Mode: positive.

spec = Spectrum(spectrum_id=1, precursor_mz=309.2269, precursor_charge="1+", peakList={84.0451: 9, 97.0659: 9, 117.0911: (100, "C6H13O2+"), 118.0953: 5, 175.1354: 17, 178.0517: 10, 251.1085: 5})
Assignment: [M+H]+ of C15H32O6; a weak lead is PPG (5), CC(O)COC(C)COC(C)COC(C)COC(C)CO or something close to it. Likely class: Organooxygen compounds. tR 169 s.
Chance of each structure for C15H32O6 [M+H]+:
- PPG (5), CC(O)COC(C)COC(C)COC(C)COC(C)CO 23%
- OCCCOCCCOCCCOCCCOCCCO 9%
- CC(O)COCC(C)OC(C)COCC(C)OC(C)CO 3%
- none of these 65%

spec = Spectrum(spectrum_id=2, precursor_mz=430.2446, precursor_charge="1+", peakList={81.0707: (8, "C6H9+"), 89.0606: (21, "C4H9O2+ from *CCC(=O)OC"), 115.0402: 8, 123.1167: (27, "C9H15+"), 133.0860: (19, "C6H13O3+"), 159.0652: (27, "C7H11O4+ from *CCOC(=O)CCC(=O)OC"), 163.1137: 11, 216.1231: (100, "C10H18NO4+"), 217.1270: 12, 430.2437: (35, "C21H36NO8+ precursor")})
Assignment: [M+H]+ of C21H35NO8, probably COC(=O)CCC(=O)OCCN1C(C)(C)CC(OC(=O)CCC(=O)OC)CC1(C)C. tR 156 s.
Chance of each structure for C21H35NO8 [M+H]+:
- COC(=O)CCC(=O)OCCN1C(C)(C)CC(OC(=O)CCC(=O)OC)CC1(C)C 76%
- none of these 24%

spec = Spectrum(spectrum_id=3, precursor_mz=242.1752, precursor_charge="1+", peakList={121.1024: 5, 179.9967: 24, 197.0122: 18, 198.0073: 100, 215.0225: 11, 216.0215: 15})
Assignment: Ion formula probably C13H24NO3+. Much of the strong signal is not assigned to this ion. tR 152 s.

spec = Spectrum(spectrum_id=4, precursor_mz=395.0946, precursor_charge="1+", peakList={85.0292: (15, "C4H5O2+"), 89.0604: (17, "C4H9O2+"), 111.1177: (7, "C8H15+"), 127.0399: (6, "C6H7O3+"), 173.1192: 10, 185.0432: 7, 227.1305: 8, 231.0504: (7, "C9H11O7+"), 343.1446: 6, 395.0954: (100, "C16H20NaO10+ precursor")})
Assignment: Ion formula probably C16H20NaO10+. tR 161 s.

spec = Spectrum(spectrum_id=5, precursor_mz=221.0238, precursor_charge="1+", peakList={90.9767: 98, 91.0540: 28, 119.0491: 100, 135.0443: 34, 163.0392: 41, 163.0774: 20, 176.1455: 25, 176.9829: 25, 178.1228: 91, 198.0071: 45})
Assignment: Unknown. tR 156 s.

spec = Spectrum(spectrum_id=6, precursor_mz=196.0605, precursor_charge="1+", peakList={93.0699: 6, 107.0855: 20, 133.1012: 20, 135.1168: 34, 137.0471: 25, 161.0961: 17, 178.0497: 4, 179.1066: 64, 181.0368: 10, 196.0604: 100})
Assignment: C9H10NO4+; most likely C9H9NO4 as [M+H]+. No structure assigned. Much of the strong signal is not assigned to this ion. tR 150 s.

spec = Spectrum(spectrum_id=7, precursor_mz=355.1738, precursor_charge="1+", peakList={85.0285: (16, "C4H5O2+"), 97.0284: (5, "C5H5O2+"), 105.0182: (12, "C3H5O4+"), 127.0391: (10, "C6H7O3+"), 145.0511: 4, 201.0370: (33, "C6H10NaO6+"), 203.0526: (93, "C6H12NaO6+"), 204.0570: 7, 337.2283: 5, 355.1729: (100, "C16H28NaO7+ precursor")})
Assignment: C16H28NaO7+; most likely C16H28O7 as [M+Na]+. No structure assigned. tR 148 s.

spec = Spectrum(spectrum_id=8, precursor_mz=426.1004, precursor_charge="1+", peakList={85.0292: (8, "C4H5O2+"), 97.0293: (5, "C5H5O2+"), 176.0319: (100, "C7H7NNaO3+"), 177.0375: 7, 185.0420: (29, "C6H10NaO5+"), 338.0847: (21, "C13H17NNaO8+ loss of C3H4O3"), 409.1525: 8, 426.1004: (58, "C16H21NNaO11+ precursor")})
Assignment: C16H21NNaO11+; most likely C16H21NO11 as [M+Na]+. No structure assigned. tR 153 s.

spec = Spectrum(spectrum_id=9, precursor_mz=487.2169, precursor_charge="1+", peakList={127.0400: 2, 143.0288: 2, 145.0624: (3, "C8H10NaO+"), 180.1021: 15, 189.0326: 16, 325.1661: 3, 361.0274: 2, 469.2051: (9, "C21H34NaO10+ loss of H2O"), 470.2157: 2, 487.2144: (100, "C21H36NaO11+ precursor")})
Assignment: C21H36NaO11+; most likely C21H36O11 as [M+Na]+. No structure assigned. A better scan would help confirm this. tR 158 s.

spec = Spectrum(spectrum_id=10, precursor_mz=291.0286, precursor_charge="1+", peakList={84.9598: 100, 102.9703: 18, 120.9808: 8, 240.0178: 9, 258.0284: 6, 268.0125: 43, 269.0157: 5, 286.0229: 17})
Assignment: Reads as calcium adduct ion (CaC11H11N2O5+). tR 152 s.

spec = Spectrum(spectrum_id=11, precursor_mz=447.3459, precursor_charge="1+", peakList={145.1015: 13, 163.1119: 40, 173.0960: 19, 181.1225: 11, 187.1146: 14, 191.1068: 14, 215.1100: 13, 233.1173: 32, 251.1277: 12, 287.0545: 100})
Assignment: By mass alone: 163.1119 C11H15O+, 145.1015 C11H13+. tR 157 s.

spec = Spectrum(spectrum_id=12, precursor_mz=498.1222, precursor_charge="1+", peakList={248.0528: (100, "C10H11NNaO5+"), 249.0560: 12, 283.1537: (12, "C15H23O5+"), 318.0583: (7, "C13H13NNaO7+"), 336.0688: (15, "C13H15NNaO8+"), 352.1209: 5, 410.1057: (9, "C16H21NNaO10+ loss of C3H4O3"), 498.1218: (92, "C19H25NNaO13+ precursor")})
Assignment: Ion formula probably C19H25NNaO13+. tR 150 s.

spec = Spectrum(spectrum_id=13, precursor_mz=516.3378, precursor_charge="1+", peakList={117.0911: (78, "C6H13O2+"), 118.0956: 5, 137.0610: 4, 140.0695: 10, 175.1353: (30, "C12H17N+•"), 193.1458: 5, 309.2267: (100, "C15H33O6+"), 310.2302: 24, 369.0330: 5, 387.0450: 5})
Assignment: Ion formula probably C23H50NO11+. This ion alone may not settle the call. tR 151 s.

spec = Spectrum(spectrum_id=14, precursor_mz=267.1198, precursor_charge="1+", peakList={105.0345: (1, "C7H5O+"), 193.0838: (4, "C9H14NaO3+ loss of C3H6O2"), 209.0785: (24, "C9H14NaO4+ loss of C3H6O"), 210.0816: 3, 235.0972: 1, 249.1101: (5, "C12H18NaO4+ loss of H2O"), 250.1472: 2, 267.1201: (100, "C12H20NaO5+ precursor")})
Assignment: Ion formula probably C12H20NaO5+. tR 169 s.

spec = Spectrum(spectrum_id=15, precursor_mz=230.1389, precursor_charge="1+", peakList={75.0443: (100, "C3H7O2+"), 85.0292: (5, "C4H5O2+"), 138.0915: (34, "C8H12NO+ loss of C3H8O3"), 166.0862: (22, "C9H12NO2+ loss of C2H8O2"), 198.1127: (12, "C10H16NO3+ loss of CH4O")})
Assignment: C11H20NO4+; most likely C11H19NO4 as [M+H]+. No structure assigned. tR 159 s.

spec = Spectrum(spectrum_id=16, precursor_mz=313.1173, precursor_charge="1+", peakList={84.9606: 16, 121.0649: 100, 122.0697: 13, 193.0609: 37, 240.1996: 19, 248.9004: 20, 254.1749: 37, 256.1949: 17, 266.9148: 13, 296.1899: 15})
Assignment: C17H17N2O4+; most likely C17H16N2O4 as [M+H]+. No structure assigned. Much of the strong signal is not assigned to this ion. tR 157 s.

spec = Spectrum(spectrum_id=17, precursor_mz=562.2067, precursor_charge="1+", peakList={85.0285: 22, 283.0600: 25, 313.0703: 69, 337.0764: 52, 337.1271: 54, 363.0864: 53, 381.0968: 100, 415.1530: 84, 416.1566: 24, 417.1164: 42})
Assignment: By mass alone: 85.0285 C4H5O2+. tR 172 s.

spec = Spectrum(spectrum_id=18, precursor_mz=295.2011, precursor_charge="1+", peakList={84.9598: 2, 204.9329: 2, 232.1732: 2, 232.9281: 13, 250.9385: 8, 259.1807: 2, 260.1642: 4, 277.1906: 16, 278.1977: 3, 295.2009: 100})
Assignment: Precursor loses H2O to 277.1906, H2O + NH3 to 260.1642, 2 H2O to 259.1807. tR 151 s.

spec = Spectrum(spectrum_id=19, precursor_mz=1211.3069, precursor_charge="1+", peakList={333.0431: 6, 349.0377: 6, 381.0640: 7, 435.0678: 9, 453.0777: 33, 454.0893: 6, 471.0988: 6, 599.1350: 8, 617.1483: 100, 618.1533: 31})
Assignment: Composition C54H60NaO30+; not identified further. Much of the strong signal is not assigned to this ion. tR 166 s.

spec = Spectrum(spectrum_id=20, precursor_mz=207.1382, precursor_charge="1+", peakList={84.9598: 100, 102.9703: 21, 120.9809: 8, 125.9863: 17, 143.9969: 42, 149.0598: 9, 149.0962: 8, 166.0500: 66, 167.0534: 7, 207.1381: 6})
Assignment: Composition C13H19O2+; not identified further. A better scan would help confirm this. Much of the strong signal is not assigned to this ion. tR 161 s.

spec = Spectrum(spectrum_id=21, precursor_mz=468.2488, precursor_charge="1+", peakList={145.0284: (30, "C9H5O2+"), 147.0440: (48, "C9H7O2+"), 177.0546: (100, "C10H9O3+"), 204.1018: (44, "C12H14NO2+"), 234.1124: (53, "C13H16NO3+"), 292.2007: 38, 305.0542: 21, 306.0573: 20, 322.2116: (42, "C17H28N3O3+"), 468.2501: (73, "C26H34N3O5+ precursor")})
Assignment: [M+H]+ of C26H33N3O5; a weak lead is COc1cc(C=CC(=O)NCCCCN(CCCN)C(=O)C=Cc2ccc(O)cc2)ccc1O or something close to it. Likely class: Cinnamic acids and derivatives. tR 153 s.
Chance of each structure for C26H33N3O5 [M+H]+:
- COc1cc(C=CC(=O)NCCCCN(CCCN)C(=O)C=Cc2ccc(O)cc2)ccc1O 12%
- COc1cc(C=CC(=O)NCCCCNCCCNC(=O)C=Cc2ccc(O)cc2)ccc1O 11%
- COc1cc(C=CC(=O)N(CCCCN)CCCNC(=O)C=Cc2ccc(O)cc2)ccc1O 10%
- COc1cc(C=CC(=O)NCCCNCCCCNC(=O)C=Cc2ccc(O)cc2)ccc1O 5%
- none of these 62%

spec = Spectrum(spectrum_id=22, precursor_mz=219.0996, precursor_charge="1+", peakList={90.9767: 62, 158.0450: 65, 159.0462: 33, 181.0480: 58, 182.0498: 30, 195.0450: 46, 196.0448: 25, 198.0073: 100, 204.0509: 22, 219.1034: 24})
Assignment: Composition C11H16NaO3+; not identified further. This ion alone may not settle the call. Much of the strong signal is not assigned to this ion. tR 153 s.

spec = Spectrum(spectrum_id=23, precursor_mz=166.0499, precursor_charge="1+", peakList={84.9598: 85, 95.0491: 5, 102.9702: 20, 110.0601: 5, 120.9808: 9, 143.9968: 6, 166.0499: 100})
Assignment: Reads as calcium adduct ion (CaC2H12N3O3+). tR 164 s.

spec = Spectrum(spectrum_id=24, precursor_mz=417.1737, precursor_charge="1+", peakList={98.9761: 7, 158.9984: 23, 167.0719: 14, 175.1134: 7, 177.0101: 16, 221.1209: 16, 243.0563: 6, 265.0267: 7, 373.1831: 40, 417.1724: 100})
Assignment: Composition C17H30NaO10+; not identified further. This ion alone may not settle the call. tR 148 s.

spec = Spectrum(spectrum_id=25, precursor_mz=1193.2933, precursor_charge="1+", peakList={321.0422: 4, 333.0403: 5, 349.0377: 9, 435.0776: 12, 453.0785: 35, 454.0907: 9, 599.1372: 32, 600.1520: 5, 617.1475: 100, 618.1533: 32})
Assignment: Ion formula probably C54H58NaO29+. This ion alone may not settle the call. Much of the strong signal is not assigned to this ion. tR 168 s.

spec = Spectrum(spectrum_id=26, precursor_mz=395.2045, precursor_charge="1+", peakList={85.0293: (9, "C4H5O2+"), 93.0703: (2, "C7H9+"), 97.0655: (2, "C6H9O+"), 127.0400: (2, "C6H7O3+"), 156.0784: 4, 164.2083: 2, 185.0436: (3, "C8H9O5+"), 206.2441: 2, 323.0578: 3, 395.2042: (100, "C19H32NaO7+ precursor")})
Assignment: [M+Na]+ of C19H32O7; a weak lead is Megastigm-5-en-4-one 9-glucoside, CC1=C(CCC(C)OC2OC(CO)C(O)C(O)C2O)C(C)(C)CCC1=O or something close to it. Likely class: Fatty Acyls. This ion alone may not settle the call. tR 163 s.

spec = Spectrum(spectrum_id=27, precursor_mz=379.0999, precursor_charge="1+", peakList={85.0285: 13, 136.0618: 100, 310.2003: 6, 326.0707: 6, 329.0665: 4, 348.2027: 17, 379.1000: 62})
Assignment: Ion formula probably C16H20NaO9+. This ion alone may not settle the call. Much of the strong signal is not assigned to this ion. tR 167 s.

spec = Spectrum(spectrum_id=28, precursor_mz=617.1471, precursor_charge="1+", peakList={321.0368: (13, "C16H10NaO6+"), 333.0367: (13, "C17H10NaO6+"), 349.0320: (14, "C17H10NaO7+"), 351.0473: (13, "C17H12NaO7+"), 381.0583: (19, "C18H14NaO8+"), 435.0686: (22, "C21H16NaO9+"), 453.0791: (62, "C21H18NaO10+"), 454.0824: 17, 599.1368: (18, "C27H28NaO14+ loss of H2O"), 617.1476: (100, "C27H30NaO15+ precursor")})
Assignment: [M+Na]+ of C27H30O15; probably 2''-O-rhamnosylisoorietin, CC1OC(OC2C(c3c(O)cc4oc(-c5ccc(O)c(O)c5)cc(=O)c4c3O)OC(CO)C(O)C2O)C(O)C(O)C1O or a near isomer. tR 165 s.
Chance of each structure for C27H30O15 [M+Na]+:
- 2''-O-rhamnosylisoorietin, CC1OC(OC2C(c3c(O)cc4oc(-c5ccc(O)c(O)c5)cc(=O)c4c3O)OC(CO)C(O)C2O)C(O)C(O)C1O 33%
- Orientin 2''-O-rhamnoside, CC1OC(OC2C(c3c(O)cc(O)c4c(=O)cc(-c5ccc(O)c(O)c5)oc34)OC(CO)C(O)C2O)C(O)C(O)C1O 4%
- none of these 63%

spec = Spectrum(spectrum_id=29, precursor_mz=697.1978, precursor_charge="1+", peakList={85.0293: (17, "C4H5O2+"), 299.0542: (100, "C16H11O6+"), 300.0594: 22, 329.0651: (32, "C17H13O7+"), 341.0659: (24, "C18H13O7+"), 395.0767: (20, "C21H15O8+"), 413.0864: (26, "C21H17O9+"), 515.1176: (23, "C25H23O12+"), 533.1293: (36, "C25H25O13+"), 534.1346: 18})
Assignment: Ion formula probably C31H37O18+. tR 162 s.

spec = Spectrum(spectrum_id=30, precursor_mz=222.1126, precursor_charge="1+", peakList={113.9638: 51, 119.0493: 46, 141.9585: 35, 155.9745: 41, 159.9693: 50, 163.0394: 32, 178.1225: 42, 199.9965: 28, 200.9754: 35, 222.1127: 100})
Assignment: Ion formula probably C12H16NO3+. tR 158 s.

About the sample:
Organism: Zea mays with Bacillus subtilis
Mass spectrometer: Q-Exactive
Preparation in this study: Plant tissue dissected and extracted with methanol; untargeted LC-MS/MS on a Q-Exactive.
Material: corn plant tissue
Extract: methanol
Treatment: Bacillus subtilis inoculation
Study: Corn-Bacillus Interaction V
Accession: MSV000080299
